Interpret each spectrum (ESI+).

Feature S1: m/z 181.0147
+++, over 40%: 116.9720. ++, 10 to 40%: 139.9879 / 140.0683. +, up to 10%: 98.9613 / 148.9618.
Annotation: Likely inorganic or metal-containing ion. Estimated probability 0.80. tR 11.3 min.

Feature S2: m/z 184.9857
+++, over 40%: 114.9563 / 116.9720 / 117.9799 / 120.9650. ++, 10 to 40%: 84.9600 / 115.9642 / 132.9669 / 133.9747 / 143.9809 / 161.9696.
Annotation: Likely inorganic or metal-containing ion. Estimated probability 0.80. tR 12.4 min.

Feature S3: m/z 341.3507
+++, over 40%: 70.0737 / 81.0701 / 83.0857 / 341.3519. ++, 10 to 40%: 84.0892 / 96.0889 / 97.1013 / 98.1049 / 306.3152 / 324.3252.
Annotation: Fragments with one fitting formula: 97.1013 C7H13+, 83.0857 C6H11+, 81.0701 C6H9+. No confident formula. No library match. tR 13.5 min.

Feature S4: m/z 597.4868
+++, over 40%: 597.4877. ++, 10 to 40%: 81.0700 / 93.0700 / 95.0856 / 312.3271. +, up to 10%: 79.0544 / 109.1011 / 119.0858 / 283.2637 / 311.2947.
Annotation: Fragments with one fitting formula: 119.0858 C9H11+, 109.1011 C8H13+, 95.0856 C7H11+, 93.0700 C7H9+, 81.0700 C6H9+, 79.0544 C6H7+. No confident formula. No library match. tR 13.1 min.

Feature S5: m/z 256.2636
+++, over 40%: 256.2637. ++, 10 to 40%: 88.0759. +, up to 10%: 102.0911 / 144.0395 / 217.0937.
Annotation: Tentatively Palmitamide, CCCCCCCCCCCCCCCC(N)=O or a related isomer (C16H33NO, [M+H]+). Estimated probability 0.64. tR 13.2 min.
Chance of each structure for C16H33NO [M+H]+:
  Palmitamide, CCCCCCCCCCCCCCCC(N)=O 41%
  something else 59%
Peaks:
  88.0759: C4H10NO+
  102.0911: C5H12NO+
  256.2637: precursor

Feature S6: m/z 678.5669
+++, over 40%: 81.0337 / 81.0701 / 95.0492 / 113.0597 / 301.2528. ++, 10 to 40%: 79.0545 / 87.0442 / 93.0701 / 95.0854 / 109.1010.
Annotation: Tentative composition C41H76NO6+. This spectrum alone may not be enough to confirm it. Estimated probability 0.61. tR 11.5 min.
Peaks:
  79.0545: C6H7+
  81.0337: C5H5O+
  81.0701: C6H9+
  87.0442: C4H7O2+
  93.0701: C7H9+
  95.0492: C6H7O+
  95.0854: C7H11+
  109.1010: C8H13+
  113.0597: C6H9O2+
  301.2528: C21H33O+

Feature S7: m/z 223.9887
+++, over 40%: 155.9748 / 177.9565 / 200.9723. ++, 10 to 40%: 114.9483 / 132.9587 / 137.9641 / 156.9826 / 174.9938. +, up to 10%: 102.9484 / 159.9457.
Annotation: Likely inorganic or metal-containing ion. Estimated probability 0.80. tR 11.8 min.

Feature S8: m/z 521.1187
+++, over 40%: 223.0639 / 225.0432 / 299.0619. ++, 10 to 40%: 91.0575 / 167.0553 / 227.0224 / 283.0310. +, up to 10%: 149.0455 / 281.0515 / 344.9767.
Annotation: Likely siloxane background ion. Estimated probability 0.95. tR 13.6 min.

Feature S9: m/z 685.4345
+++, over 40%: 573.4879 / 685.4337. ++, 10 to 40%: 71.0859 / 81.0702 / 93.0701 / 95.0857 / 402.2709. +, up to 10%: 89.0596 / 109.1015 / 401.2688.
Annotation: Fragments with one fitting formula: 109.1015 C8H13+, 95.0857 C7H11+, 93.0701 C7H9+, 89.0596 C4H9O2+, 81.0702 C6H9+, 71.0859 C5H11+. Commonly read as 89.0596 (polyethylene glycol unit), though other structures fit. No confident formula. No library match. tR 13.6 min.

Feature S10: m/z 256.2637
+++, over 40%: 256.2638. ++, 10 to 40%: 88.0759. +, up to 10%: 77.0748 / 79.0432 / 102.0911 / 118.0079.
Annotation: Tentatively 4-Dodecylmorpholine, CCCCCCCCCCCCN1CCOCC1 or a related isomer (C16H33NO, [M+H]+). Estimated probability 0.53. tR 12.3 min.
Chance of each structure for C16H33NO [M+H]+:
  4-Dodecylmorpholine, CCCCCCCCCCCCN1CCOCC1 49%
  Palmitamide, CCCCCCCCCCCCCCCC(N)=O 4%
  something else 47%
Peaks:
  88.0759: C4H10NO+
  102.0911: C5H12NO+
  256.2638: precursor

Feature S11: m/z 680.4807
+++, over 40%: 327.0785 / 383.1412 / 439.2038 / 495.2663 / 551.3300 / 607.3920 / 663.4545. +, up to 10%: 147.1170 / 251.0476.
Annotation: [M+NH4]+ of C42H63O4P, probably Tris(2,4-di-tert-butylphenyl)phosphate, CC(C)(C)c1ccc(OP(=O)(Oc2ccc(C(C)(C)C)cc2C(C)(C)C)Oc2ccc(C(C)(C)C)cc2C(C)(C)C)c(C(C)(C)C)c1. Estimated probability 0.83. tR 13.9 min.
Chance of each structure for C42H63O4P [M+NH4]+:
  Tris(2,4-di-tert-butylphenyl)phosphate, CC(C)(C)c1ccc(OP(=O)(Oc2ccc(C(C)(C)C)cc2C(C)(C)C)Oc2ccc(C(C)(C)C)cc2C(C)(C)C)c(C(C)(C)C)c1 83%
  something else 17%
Peaks:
  147.1170: C11H15+
  251.0476: C12H12O4P+
  327.0785: C18H16O4P+
  383.1412: C22H24O4P+
  439.2038: C26H32O4P+
  495.2663: C30H40O4P+
  551.3300: C34H48O4P+
  607.3920: C38H56O4P+ (C4H11N lost)
  663.4545: C42H64O4P+ (NH3 lost)

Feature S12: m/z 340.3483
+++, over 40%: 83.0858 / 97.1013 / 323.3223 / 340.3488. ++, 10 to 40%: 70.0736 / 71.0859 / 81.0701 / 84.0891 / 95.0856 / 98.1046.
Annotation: Losses from the precursor: NH3 to 323.3223. Fragments with one fitting formula: 97.1013 C7H13+, 95.0856 C7H11+, 83.0858 C6H11+, 81.0701 C6H9+, 71.0859 C5H11+. No confident formula. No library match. tR 13.5 min.

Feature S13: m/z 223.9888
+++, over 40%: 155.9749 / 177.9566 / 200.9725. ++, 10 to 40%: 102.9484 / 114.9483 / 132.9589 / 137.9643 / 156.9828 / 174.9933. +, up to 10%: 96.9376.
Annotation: Likely inorganic or metal-containing ion. Estimated probability 0.80. tR 13.7 min.

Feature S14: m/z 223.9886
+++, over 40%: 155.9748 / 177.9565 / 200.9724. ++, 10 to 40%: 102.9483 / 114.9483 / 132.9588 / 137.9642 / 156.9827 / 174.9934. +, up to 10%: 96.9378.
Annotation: Likely inorganic or metal-containing ion. Estimated probability 0.80. tR 12.5 min.

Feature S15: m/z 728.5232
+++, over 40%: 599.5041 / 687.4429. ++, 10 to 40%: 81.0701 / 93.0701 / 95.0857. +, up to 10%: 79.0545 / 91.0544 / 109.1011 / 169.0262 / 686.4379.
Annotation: Likely CCCCCC=CCC=CCCCCCCCC(=O)OCC(COP(=O)(O)OC)OC(=O)CCCCCCCC=CCC=CCCCCC or a close isomer (C40H71O8P, [M+NH4]+). Estimated probability 0.71. tR 13.9 min.
Chance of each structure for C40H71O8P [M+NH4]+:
  CCCCCC=CCC=CCCCCCCCC(=O)OCC(COP(=O)(O)OC)OC(=O)CCCCCCCC=CCC=CCCCCC 71%
  CCC=CCC=CCC=CCCCCCCCCCC(=O)OC(COC(=O)CCCCCCCC=CCCCCCC)COP(=O)(O)OC 3%
  something else 26%
Peaks:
  79.0545: C6H7+
  81.0701: C6H9+
  91.0544: C7H7+
  93.0701: C7H9+
  95.0857: C7H11+
  109.1011: C8H13+
  169.0262: C4H10O5P+
  599.5041: C39H67O4+

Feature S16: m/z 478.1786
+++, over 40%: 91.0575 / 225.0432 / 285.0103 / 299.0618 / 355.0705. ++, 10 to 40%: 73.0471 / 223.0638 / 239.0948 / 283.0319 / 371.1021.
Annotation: Likely siloxane background ion. Estimated probability 0.95. tR 13.4 min.

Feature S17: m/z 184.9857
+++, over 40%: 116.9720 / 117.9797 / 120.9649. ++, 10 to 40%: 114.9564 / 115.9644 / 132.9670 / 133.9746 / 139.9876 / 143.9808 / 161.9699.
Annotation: Likely inorganic or metal-containing ion. Estimated probability 0.80. tR 12.9 min.

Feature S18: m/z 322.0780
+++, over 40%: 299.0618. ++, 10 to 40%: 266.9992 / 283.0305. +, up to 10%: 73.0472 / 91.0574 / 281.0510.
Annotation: Likely siloxane background ion. Estimated probability 0.95. tR 11.4 min.

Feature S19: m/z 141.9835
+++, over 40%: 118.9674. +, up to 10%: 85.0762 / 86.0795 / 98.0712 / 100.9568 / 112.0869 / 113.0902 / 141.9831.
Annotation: No confident formula. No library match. tR 11.4 min.

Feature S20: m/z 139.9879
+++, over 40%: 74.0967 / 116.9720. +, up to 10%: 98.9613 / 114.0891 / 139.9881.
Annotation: Likely inorganic or metal-containing ion. This scan alone may not settle the call. Estimated probability 0.78. tR 12.8 min.

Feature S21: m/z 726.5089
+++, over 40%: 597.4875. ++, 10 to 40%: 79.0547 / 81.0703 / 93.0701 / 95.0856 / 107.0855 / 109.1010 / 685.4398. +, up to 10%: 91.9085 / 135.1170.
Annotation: Fragments with one fitting formula: 135.1170 C10H15+, 109.1010 C8H13+, 107.0855 C8H11+, 95.0856 C7H11+, 93.0701 C7H9+, 81.0703 C6H9+, 79.0547 C6H7+. No confident formula. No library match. tR 13.6 min.

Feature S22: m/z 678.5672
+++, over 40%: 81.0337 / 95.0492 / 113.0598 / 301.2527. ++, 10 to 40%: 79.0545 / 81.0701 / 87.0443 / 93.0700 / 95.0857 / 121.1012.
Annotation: Tentative composition C41H76NO6+. This spectrum alone may not be enough to confirm it. Estimated probability 0.63. tR 12.0 min.
Peaks:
  79.0545: C6H7+
  81.0337: C5H5O+
  81.0701: C6H9+
  87.0443: C4H7O2+
  93.0700: C7H9+
  95.0492: C6H7O+
  95.0857: C7H11+
  113.0598: C6H9O2+
  121.1012: C9H13+
  301.2527: C21H33O+

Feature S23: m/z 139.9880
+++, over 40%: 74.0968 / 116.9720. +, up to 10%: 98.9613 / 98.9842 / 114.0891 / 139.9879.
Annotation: Likely inorganic or metal-containing ion. This scan alone may not settle the call. Estimated probability 0.78. tR 11.6 min.

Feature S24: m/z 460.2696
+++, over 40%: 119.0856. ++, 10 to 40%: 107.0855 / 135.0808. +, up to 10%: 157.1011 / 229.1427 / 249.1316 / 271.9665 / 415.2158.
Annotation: Fragments with one fitting formula: 135.0808 C9H11O+, 119.0856 C9H11+, 107.0855 C8H11+. No confident formula. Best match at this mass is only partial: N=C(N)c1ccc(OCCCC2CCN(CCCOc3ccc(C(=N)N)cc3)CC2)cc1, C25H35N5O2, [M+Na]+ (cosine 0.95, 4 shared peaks). tR 13.0 min.

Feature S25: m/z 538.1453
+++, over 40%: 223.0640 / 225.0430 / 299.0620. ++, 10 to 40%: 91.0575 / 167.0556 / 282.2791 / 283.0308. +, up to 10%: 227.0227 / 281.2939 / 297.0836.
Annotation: Likely siloxane background ion. Estimated probability 0.95. tR 13.6 min.

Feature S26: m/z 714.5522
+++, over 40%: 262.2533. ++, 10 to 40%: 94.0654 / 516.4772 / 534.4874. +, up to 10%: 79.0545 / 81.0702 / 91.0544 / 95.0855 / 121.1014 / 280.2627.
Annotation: Ion C40H76NO9+, likely [M+H]+ of C40H75NO9; structure open. Likely class: Sphingolipids. Estimated probability 0.96. tR 14.0 min.
Peaks:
  79.0545: C6H7+
  81.0702: C6H9+
  91.0544: C7H7+
  94.0654: C6H8N+
  95.0855: C7H11+
  121.1014: C9H13+
  262.2533: C18H32N+
  516.4772: C34H62NO2+
  534.4874: C34H64NO3+

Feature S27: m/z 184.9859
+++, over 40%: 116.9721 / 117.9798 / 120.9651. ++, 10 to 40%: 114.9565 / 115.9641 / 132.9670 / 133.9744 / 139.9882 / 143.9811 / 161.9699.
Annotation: Likely inorganic or metal-containing ion. Estimated probability 0.80. tR 13.6 min.

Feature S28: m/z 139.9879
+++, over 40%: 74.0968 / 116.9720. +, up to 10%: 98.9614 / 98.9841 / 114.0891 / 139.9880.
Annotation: Likely inorganic or metal-containing ion. This scan alone may not settle the call. Estimated probability 0.78. tR 12.3 min.

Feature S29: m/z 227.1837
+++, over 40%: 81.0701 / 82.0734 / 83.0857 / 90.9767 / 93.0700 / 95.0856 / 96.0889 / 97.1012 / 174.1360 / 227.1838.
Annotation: Composition C13H24NO2+; not identified further. What was isolated is the M+1 isotope of that ion. Estimated probability 0.98. tR 11.5 min.

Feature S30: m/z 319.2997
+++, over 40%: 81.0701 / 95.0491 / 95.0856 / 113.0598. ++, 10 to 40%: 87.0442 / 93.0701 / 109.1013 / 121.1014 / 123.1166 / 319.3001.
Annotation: Tentative composition C22H39O+. Estimated probability 0.53. tR 12.3 min.
Peaks:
  81.0701: C6H9+
  93.0701: C7H9+
  95.0491: C6H7O+
  95.0856: C7H11+
  109.1013: C8H13+
  121.1014: C9H13+
  123.1166: C9H15+
  319.3001: precursor

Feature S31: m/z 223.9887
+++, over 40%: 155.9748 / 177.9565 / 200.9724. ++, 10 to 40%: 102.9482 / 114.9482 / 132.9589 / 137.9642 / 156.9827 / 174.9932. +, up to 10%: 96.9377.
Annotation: Likely inorganic or metal-containing ion. Estimated probability 0.80. tR 13.0 min.

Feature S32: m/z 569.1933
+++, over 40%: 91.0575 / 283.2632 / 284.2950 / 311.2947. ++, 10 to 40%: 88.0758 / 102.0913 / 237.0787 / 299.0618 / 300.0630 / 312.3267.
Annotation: Fragments with one fitting formula: 102.0913 C5H12NO+, 88.0758 C4H10NO+. No confident formula. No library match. tR 13.6 min.

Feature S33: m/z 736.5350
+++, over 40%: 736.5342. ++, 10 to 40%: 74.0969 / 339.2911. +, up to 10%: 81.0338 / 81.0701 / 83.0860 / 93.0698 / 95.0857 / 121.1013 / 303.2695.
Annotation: A weak lead: HexCer 34:2;O3, C40H75NO9, [M+Na]+. Another ion of the same compound would help confirm this. Estimated probability 0.59. tR 14.0 min.
Peaks:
  74.0969: C4H12N+
  81.0338: C5H5O+
  81.0701: C6H9+
  83.0860: C6H11+
  93.0698: C7H9+
  95.0857: C7H11+
  121.1013: C9H13+
  303.2695: C21H35O+
  339.2911: C22H38NNa+•
  736.5342: precursor

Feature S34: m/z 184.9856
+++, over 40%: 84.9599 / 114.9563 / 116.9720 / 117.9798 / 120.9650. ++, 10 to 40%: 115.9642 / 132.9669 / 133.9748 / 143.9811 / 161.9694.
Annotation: Likely inorganic or metal-containing ion. Estimated probability 0.80. tR 11.5 min.

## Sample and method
Instrument: Q Exactive
Study design: Benchmark dataset of mixtures of four extracts (human serum reference material, two human fecal samples, tomato seedling) combined at defined ratios. Runs were acquired on a Q Exactive under three chromatographic conditions to test ordination methods on gradients of sample proportions.
Sample metadata: method: C18 chromatography, positive mode, Q Exactive; run type: blank
Data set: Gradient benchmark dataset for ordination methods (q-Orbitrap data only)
